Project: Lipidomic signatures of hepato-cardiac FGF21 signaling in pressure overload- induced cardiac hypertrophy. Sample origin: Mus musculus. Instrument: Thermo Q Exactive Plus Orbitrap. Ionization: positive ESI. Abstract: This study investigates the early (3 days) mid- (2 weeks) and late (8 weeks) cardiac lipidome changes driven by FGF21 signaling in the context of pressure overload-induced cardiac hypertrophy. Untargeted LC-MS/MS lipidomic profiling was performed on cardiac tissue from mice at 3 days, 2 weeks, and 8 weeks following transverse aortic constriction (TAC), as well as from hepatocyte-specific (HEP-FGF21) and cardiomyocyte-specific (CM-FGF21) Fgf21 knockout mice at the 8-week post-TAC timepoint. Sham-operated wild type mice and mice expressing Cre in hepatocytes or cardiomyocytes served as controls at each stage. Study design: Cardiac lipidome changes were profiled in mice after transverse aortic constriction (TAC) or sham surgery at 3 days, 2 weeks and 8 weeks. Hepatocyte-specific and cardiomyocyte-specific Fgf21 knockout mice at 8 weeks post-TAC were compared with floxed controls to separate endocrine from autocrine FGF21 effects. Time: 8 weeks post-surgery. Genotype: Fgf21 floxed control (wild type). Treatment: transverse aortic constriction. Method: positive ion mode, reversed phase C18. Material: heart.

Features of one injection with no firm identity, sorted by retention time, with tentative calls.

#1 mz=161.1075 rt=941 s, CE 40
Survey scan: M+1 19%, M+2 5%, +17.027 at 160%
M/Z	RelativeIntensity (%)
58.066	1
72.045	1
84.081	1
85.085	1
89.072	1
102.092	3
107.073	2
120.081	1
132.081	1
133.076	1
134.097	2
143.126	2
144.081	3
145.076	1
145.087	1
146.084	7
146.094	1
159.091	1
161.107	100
Best ion formula, uncertain: C10H13N2+. The call may need more than this one scan.

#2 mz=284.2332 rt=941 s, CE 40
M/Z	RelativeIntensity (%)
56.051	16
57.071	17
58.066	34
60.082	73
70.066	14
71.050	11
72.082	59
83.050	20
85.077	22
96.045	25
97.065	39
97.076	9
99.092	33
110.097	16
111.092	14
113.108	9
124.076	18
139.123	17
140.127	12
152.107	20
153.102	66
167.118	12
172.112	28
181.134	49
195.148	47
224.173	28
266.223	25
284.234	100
Neutral losses: H2O to 266.223. Low-mass fragments fit 113.108 C6H13N2+, 111.092 C6H11N2+, 110.097 C7H12N+, 99.092 C5H11N2+, 97.076 C5H9N2+, 97.065 C6H9O+, 96.045 C5H6NO+, 85.077 C4H9N2+, 83.050 C5H7O+, 72.082 C4H10N+, 71.050 C4H7O+, 70.066 C4H8N+, 60.082 C3H10N+, 58.066 C3H8N+, 57.071 C4H9+, 56.051 C3H6N+. The spectrum may be mixed.

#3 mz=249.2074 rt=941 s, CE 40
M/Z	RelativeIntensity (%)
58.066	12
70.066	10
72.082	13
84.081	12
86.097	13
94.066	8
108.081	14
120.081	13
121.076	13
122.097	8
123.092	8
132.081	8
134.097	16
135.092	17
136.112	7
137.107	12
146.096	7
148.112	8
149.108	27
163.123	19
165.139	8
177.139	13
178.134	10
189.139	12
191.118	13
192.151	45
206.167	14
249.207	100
Low-mass fragments fit 165.139 C10H17N2+, 149.108 C9H13N2+, 137.107 C8H13N2+, 136.112 C9H14N+, 132.081 C9H10N+, 123.092 C7H11N2+, 121.076 C7H9N2+, 108.081 C7H10N+, 94.066 C6H8N+, 86.097 C5H12N+, 84.081 C5H10N+, 72.082 C4H10N+, 70.066 C4H8N+, 58.066 C3H8N+. The spectrum may be mixed.

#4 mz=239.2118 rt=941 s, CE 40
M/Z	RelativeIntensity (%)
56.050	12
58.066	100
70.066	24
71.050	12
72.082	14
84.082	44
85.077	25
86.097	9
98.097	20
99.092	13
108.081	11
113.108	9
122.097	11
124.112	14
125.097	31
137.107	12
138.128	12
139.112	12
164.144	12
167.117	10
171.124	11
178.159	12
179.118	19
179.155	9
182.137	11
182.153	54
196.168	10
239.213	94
Low-mass fragments fit 164.144 C11H18N+, 124.112 C8H14N+, 113.108 C6H13N2+, 108.081 C7H10N+, 99.092 C5H11N2+, 98.097 C6H12N+, 86.097 C5H12N+, 85.077 C4H9N2+, 84.082 C5H10N+, 72.082 C4H10N+, 71.050 C4H7O+, 70.066 C4H8N+, 58.066 C3H8N+, 56.050 C3H6N+. The spectrum may be mixed.

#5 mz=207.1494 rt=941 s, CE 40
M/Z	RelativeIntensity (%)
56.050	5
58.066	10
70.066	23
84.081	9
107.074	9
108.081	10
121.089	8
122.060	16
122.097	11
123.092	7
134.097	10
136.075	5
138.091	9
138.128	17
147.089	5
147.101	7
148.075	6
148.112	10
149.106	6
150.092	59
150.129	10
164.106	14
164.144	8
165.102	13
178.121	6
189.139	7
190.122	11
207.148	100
Low-mass fragments fit 164.144 C11H18N+, 150.129 C10H16N+, 138.128 C9H16N+, 123.092 C7H11N2+, 108.081 C7H10N+, 84.081 C5H10N+, 70.066 C4H8N+, 58.066 C3H8N+, 56.050 C3H6N+. The spectrum may be mixed.

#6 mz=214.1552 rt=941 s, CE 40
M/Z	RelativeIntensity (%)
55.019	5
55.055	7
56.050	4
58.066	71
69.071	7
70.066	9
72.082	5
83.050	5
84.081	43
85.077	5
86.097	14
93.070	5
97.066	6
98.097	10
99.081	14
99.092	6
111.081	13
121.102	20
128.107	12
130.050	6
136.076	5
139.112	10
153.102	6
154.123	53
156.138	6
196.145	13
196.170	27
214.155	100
Best ion formula, uncertain: C10H20N3O2+. The spectrum may be mixed.
Peak formulas, by exact mass: 214.155: C10H20N3O2+ (precursor) | 196.145: C10H18N3O+ (H2O lost) | 156.138: C9H18NO+ (CH2N2O lost) | 154.123: C9H16NO+ (CH4N2O lost) | 153.102: C8H13N2O+ (C2H7NO lost) | 139.112: C9H15O+ (CH5N3O lost) | 136.076: C8H10NO+ (C2H10N2O lost) | 128.107: C7H14NO+ (C3H6N2O lost) | 121.102: C9H13+ (CH7N3O2 lost) | 111.081: C7H11O+ | 99.092: C5H11N2+ | 99.081: C6H11O+ | 98.097: C6H12N+ | 97.066: C6H9O+ | 93.070: C7H9+ | 86.097: C5H12N+ | 85.077: C4H9N2+ | 84.081: C5H10N+ | 83.050: C5H7O+ | 72.082: C4H10N+ | 70.066: C4H8N+ | 69.071: C5H9+ | 58.066: C3H8N+ | 56.050: C3H6N+ | 55.055: C4H7+ | 55.019: C3H3O+

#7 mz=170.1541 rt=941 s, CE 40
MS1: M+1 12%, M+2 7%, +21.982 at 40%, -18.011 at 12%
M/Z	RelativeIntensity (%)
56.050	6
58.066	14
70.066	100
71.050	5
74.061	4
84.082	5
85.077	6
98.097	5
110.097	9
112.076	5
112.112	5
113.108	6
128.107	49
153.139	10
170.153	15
Ion C10H20NO+, likely [M+H]+ of C10H19NO; structure open.
Peak formulas, by exact mass: 170.153: C10H20NO+ (precursor) | 128.107: C7H14NO+ (C3H6 lost) | 112.112: C7H14N+ (C3H6O lost) | 112.076: C6H10NO+ (C4H10 lost) | 110.097: C7H12N+ (C3H8O lost) | 98.097: C6H12N+ (C4H8O lost) | 84.082: C5H10N+ (C5H10O lost) | 74.061: C3H8NO+ (C7H12 lost) | 71.050: C4H7O+ (C6H13N lost) | 70.066: C4H8N+ | 58.066: C3H8N+ | 56.050: C3H6N+

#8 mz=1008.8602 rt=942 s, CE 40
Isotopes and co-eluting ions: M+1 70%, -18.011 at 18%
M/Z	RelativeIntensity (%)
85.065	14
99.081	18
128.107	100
Low-mass fragments fit 99.081 C6H11O+, 85.065 C5H9O+.

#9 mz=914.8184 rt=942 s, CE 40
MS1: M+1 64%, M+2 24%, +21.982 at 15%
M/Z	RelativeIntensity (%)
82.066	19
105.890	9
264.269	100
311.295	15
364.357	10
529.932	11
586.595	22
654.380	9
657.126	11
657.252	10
Best ion formula, uncertain: C58H108NO6+. This scan alone may not settle the call.

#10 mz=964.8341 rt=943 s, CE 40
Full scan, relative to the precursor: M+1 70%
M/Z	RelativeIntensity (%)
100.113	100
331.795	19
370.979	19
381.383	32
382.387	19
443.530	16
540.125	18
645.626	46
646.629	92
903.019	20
Best ion formula, uncertain: C62H110NO6+. This scan alone may not settle the call.
Peak formulas, by exact mass: 645.626: C46H79N+•

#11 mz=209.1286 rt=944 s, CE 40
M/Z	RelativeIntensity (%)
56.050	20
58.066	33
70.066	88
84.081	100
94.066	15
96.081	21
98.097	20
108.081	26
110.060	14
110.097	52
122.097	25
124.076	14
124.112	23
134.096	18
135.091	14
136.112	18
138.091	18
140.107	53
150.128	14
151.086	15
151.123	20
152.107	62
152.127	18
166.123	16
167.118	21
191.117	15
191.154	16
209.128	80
Best ion formula, uncertain: C11H17N2O2+. This ion alone may not settle the call. The spectrum may be mixed.
Peak formulas, by exact mass: 209.128: C11H17N2O2+ (precursor) | 166.123: C10H16NO+ (HNCO lost) | 152.107: C9H14NO+ (C2H3NO lost) | 151.086: C8H11N2O+ (C3H6O lost) | 150.128: C10H16N+ (CHNO2 lost) | 140.107: C8H14NO+ (C3H3NO lost) | 138.091: C8H12NO+ (C3H5NO lost) | 136.112: C9H14N+ (C2H3NO2 lost) | 124.112: C8H14N+ (C3H3NO2 lost) | 124.076: C7H10NO+ (C4H7NO lost) | 110.097: C7H12N+ (C4H5NO2 lost) | 110.060: C6H8NO+ (C5H9NO lost) | 108.081: C7H10N+ | 98.097: C6H12N+ | 96.081: C6H10N+ | 94.066: C6H8N+ | 84.081: C5H10N+ | 70.066: C4H8N+ | 58.066: C3H8N+ | 56.050: C3H6N+

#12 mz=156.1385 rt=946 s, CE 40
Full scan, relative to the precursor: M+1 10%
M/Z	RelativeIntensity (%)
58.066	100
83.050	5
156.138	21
[M+H]+ of C9H17NO, probably Triacetonamine, CC1(C)CC(=O)CC(C)(C)N1.
Chance of each structure for C9H17NO [M+H]+: Triacetonamine, CC1(C)CC(=O)CC(C)(C)N1 0.85 | not listed 0.15
Peak formulas, by exact mass: 156.138: C9H18NO+ (precursor) | 83.050: C5H7O+ (C4H11N lost) | 58.066: C3H8N+ (C6H10O lost)

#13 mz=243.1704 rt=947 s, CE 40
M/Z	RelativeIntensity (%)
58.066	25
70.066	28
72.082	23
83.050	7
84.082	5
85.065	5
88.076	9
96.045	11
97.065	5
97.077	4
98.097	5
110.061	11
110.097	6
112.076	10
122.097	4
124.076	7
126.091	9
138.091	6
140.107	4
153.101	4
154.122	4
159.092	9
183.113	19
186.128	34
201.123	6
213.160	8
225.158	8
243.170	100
Low-mass fragments fit 124.076 C7H10NO+, 112.076 C6H10NO+, 110.097 C7H12N+, 110.061 C6H8NO+, 98.097 C6H12N+, 97.077 C5H9N2+, 97.065 C6H9O+, 96.045 C5H6NO+, 88.076 C4H10NO+, 85.065 C5H9O+, 84.082 C5H10N+, 83.050 C5H7O+, 72.082 C4H10N+, 70.066 C4H8N+, 58.066 C3H8N+. The spectrum may be mixed.

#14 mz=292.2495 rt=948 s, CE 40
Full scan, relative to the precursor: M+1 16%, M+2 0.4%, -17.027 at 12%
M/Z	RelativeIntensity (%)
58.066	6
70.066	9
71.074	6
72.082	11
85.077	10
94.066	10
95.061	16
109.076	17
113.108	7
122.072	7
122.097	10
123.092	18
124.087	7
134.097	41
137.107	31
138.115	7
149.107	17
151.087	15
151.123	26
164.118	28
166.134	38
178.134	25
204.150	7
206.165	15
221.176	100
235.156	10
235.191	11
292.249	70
Low-mass fragments fit 137.107 C8H13N2+, 124.087 C6H10N3+, 123.092 C7H11N2+, 122.072 C6H8N3+, 113.108 C6H13N2+, 109.076 C6H9N2+, 95.061 C5H7N2+, 85.077 C4H9N2+, 72.082 C4H10N+, 70.066 C4H8N+, 58.066 C3H8N+.

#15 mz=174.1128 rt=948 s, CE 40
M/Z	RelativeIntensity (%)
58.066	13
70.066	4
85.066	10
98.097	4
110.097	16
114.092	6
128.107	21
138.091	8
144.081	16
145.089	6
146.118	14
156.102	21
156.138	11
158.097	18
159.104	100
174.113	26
Ion C8H16NO3+, likely [M+H]+ of C8H15NO3; structure open. The spectrum may be mixed.
